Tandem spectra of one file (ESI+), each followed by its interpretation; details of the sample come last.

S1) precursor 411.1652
393.2747=100,393.1545=45 <C20H25O8+ loss of H2O>,379.1398=32,361.1277=32 <C19H21O7+ loss of CH6O2>,333.1329=59 <C18H21O6+ loss of C2H6O3>,315.1224=36 <C18H19O5+ loss of C2H8O4>,301.1069=39 <C17H17O5+>,273.1121=41 <C16H17O4+>,231.1014=34 <C14H15O3+>,227.1064=34 <C15H15O2+>
Assignment: Ion C20H27O9+, likely [M+H]+ of C20H26O9; structure open. Observed at 347 s.

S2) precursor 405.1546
405.1546=100 <precursor>,387.1808=21,387.1442=33 <C21H23O7+ loss of H2O>,373.1298=21,359.1487=21 <C20H23O6+ loss of CH2O2>,345.1338=33,327.1225=28 <C19H19O5+ loss of C2H6O3>,299.1276=24 <C18H19O4+>,285.1122=20 <C17H17O4+>,257.1172=19 <C16H17O3+>
Assignment: Ion C21H25O8+, likely [M+H]+ of C21H24O8; structure open. Observed at 349 s.

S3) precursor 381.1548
381.1541=91 <precursor>,363.1436=60 <C19H23O7+ loss of H2O>,303.1226=100 <C17H19O5+ loss of C2H6O3>,289.1068=54 <C16H17O5+ loss of C3H8O3>,285.1119=57 <C17H17O4+ loss of C2H8O4>,275.1276=59 <C16H19O4+>,243.1012=55 <C15H15O3+>,215.1064=56 <C14H15O2+>,131.1178=89,114.0911=77
Assignment: Ion C19H25O8+, likely [M+H]+ of C19H24O8; structure open. Observed at 350 s.

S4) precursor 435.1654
435.1654=100 <precursor>,417.1916=19,417.1548=28 <C22H25O8+ loss of H2O>,403.1402=27,389.1601=19,375.1452=19,357.1332=28 <C20H21O6+ loss of C2H6O3>,343.1176=19 <C19H19O6+ loss of C3H8O3>,329.1384=24 <C19H21O5+>,269.1172=18 <C17H17O3+>
Assignment: Ion C22H27O9+, likely [M+H]+ of C22H26O9; structure open. Observed at 350 s.

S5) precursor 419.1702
419.1704=100 <precursor>,401.1600=33 <C22H25O7+ loss of H2O>,387.1464=22,373.1642=23 <C21H25O6+ loss of CH2O2>,359.1496=25,359.1122=16 <C19H19O7+ loss of C3H8O>,341.1383=25 <C20H21O5+ loss of C2H6O3>,327.1588=15 <C20H23O4+ loss of C2H4O4>,327.1227=20 <C19H19O5+ loss of C3H8O3>,313.1432=18 <C19H21O4+>
Assignment: Ion C22H27O8+, likely [M+H]+ of C22H26O8; structure open. Observed at 351 s.

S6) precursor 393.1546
393.1544=100 <precursor>,375.1445=33,333.1334=28 <C18H21O6+ loss of C2H4O2>,315.1226=28 <C18H19O5+ loss of C2H6O3>,301.1432=25 <C18H21O4+ loss of C2H4O4>,287.1276=31 <C17H19O4+>,273.1119=29 <C16H17O4+>,269.1171=25 <C17H17O3+>,255.1015=25 <C16H15O3+>,227.1067=26 <C15H15O2+>
Assignment: Composition C20H25O8+; not identified further. Observed at 353 s.

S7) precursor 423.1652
423.1653=100 <precursor>,405.1553=36,391.1391=40 <C20H23O8+ loss of CH4O>,377.1593=29 <C20H25O7+ loss of CH2O2>,363.1439=32 <C19H23O7+ loss of C2H4O2>,345.1335=42 <C19H21O6+ loss of C2H6O3>,331.1178=26 <C18H19O6+ loss of C3H8O3>,317.1382=28 <C18H21O5+>,313.1069=26 <C18H17O5+>,285.1122=33 <C17H17O4+>
Assignment: Ion C21H27O9+, likely [M+H]+ of C21H26O9; structure open. Observed at 354 s.

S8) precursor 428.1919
411.1646=65 <C20H27O9+ loss of NH3>,393.1542=80 <C20H25O8+ loss of H2O + NH3>,392.2797=100,379.1386=48 <C19H23O8+ loss of CH7NO>,375.1437=34 <C20H23O7+ loss of 2 H2O + NH3>,365.1597=40 <C19H25O7+ loss of CH5NO2>,361.1281=39 <C19H21O7+ loss of CH9NO2>,347.1490=33 <C19H23O6+ loss of CH7NO3>,333.1331=36 <C18H21O6+ loss of C2H9NO3>,252.1594=37 <C14H22NO3+>
Assignment: Composition C20H30NO9+; not identified further. Observed at 355 s.

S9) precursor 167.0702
167.0702=22 <precursor>,139.0753=100 <C8H11O2+ loss of CO>,125.0595=11 <C7H9O2+ loss of C2H2O>,121.0646=3,97.0645=12 <C6H9O+ loss of C3H2O2>,95.0489=3,93.0696=10 <C7H9+ loss of C2H2O3>,91.0540=4 <C7H7+ loss of C2H4O3>,79.0539=9 <C6H7+ loss of C3H4O3>,55.0177=7 <C3H3O+>
Assignment: Composition C9H11O3+; not identified further. A better scan would help confirm this. Observed at 363 s.

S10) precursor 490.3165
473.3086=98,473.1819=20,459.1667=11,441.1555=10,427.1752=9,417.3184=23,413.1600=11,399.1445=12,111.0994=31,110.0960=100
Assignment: Composition C28H44NO6+; not identified further. A better scan would help confirm this. Much of the strong signal is not assigned to this ion. Observed at 363 s.

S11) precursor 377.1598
361.1643=100,347.1117=84 <C18H19O7+ loss of C2H6>,319.1536=73 <C18H23O5+ loss of C2H2O2>,319.1173=92 <C17H19O6+ loss of C3H6O>,301.1433=85 <C18H21O4+ loss of C2H4O3>,301.1070=92 <C17H17O5+ loss of C3H8O2>,287.1275=71 <C17H19O4+ loss of C3H6O3>,273.1119=83 <C16H17O4+>,259.1325=76 <C16H19O3+>,255.1377=70 <C17H19O2+>
Assignment: Composition C20H25O7+; not identified further. Observed at 368 s.

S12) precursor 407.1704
391.1740=76,377.1219=71 <C19H21O8+ loss of C2H6>,359.1478=71 <C20H23O6+ loss of CH4O2>,349.1269=64 <C18H21O7+ loss of C3H6O>,331.1524=90,331.1161=100,313.1422=76 <C19H21O4+ loss of C2H6O4>,303.1213=66 <C17H19O5+>,271.0953=65 <C16H15O4+>,243.1006=65 <C15H15O3+>
Assignment: Tentative composition C21H27O8+. Observed at 368 s.

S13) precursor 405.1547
405.1541=100 <precursor>,387.1805=27,387.1442=26 <C21H23O7+ loss of H2O>,373.1290=22,359.1487=21 <C20H23O6+ loss of CH2O2>,345.1333=26 <C19H21O6+ loss of C2H4O2>,327.1588=20 <C20H23O4+ loss of CH2O4>,327.1225=25 <C19H19O5+ loss of C2H6O3>,299.1277=24 <C18H19O4+>,285.1117=19 <C17H17O4+>
Assignment: Composition C21H25O8+; not identified further. Observed at 370 s.

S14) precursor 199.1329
167.0702=39,163.1116=7 <C11H15O+ loss of 2 H2O>,139.0752=100 <C8H11O2+ loss of C3H8O>,121.0646=8 <C8H9O+ loss of C3H10O2>,111.0802=23 <C7H11O+ loss of C4H8O2>,111.0438=9 <C6H7O2+ loss of C5H12O>,93.0696=19 <C7H9+>,83.0852=7 <C6H11+>,57.0333=11 <C3H5O+>,55.0177=14 <C3H3O+>
Assignment: Ion C11H19O3+, likely [M+H]+ of C11H18O3; structure open. Observed at 371 s.

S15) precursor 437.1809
437.1805=100 <precursor>,419.1711=31,405.1557=32,387.1443=29 <C21H23O7+ loss of CH6O2>,377.1602=22,359.1487=33 <C20H23O6+ loss of C2H6O3>,345.1336=23 <C19H21O6+ loss of C3H8O3>,317.1381=22 <C18H21O5+>,299.1278=30 <C18H19O4+>,285.1122=24 <C17H17O4+>
Assignment: Ion C22H29O9+, likely [M+H]+ of C22H28O9; structure open. Observed at 376 s.

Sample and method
Acquired on: Orbitrap Fusion Lumos
Preparation in this study: Solid-phase extracted (PPL) marine DOM and algal extracts, reversed-phase LC-MS/MS in positive mode on Orbitrap Fusion Lumos.
Sample metadata: method: positive mode, MS2, Orbitrap Fusion Lumos; material: algal extract mixed with marine dissolved organic matter
Title: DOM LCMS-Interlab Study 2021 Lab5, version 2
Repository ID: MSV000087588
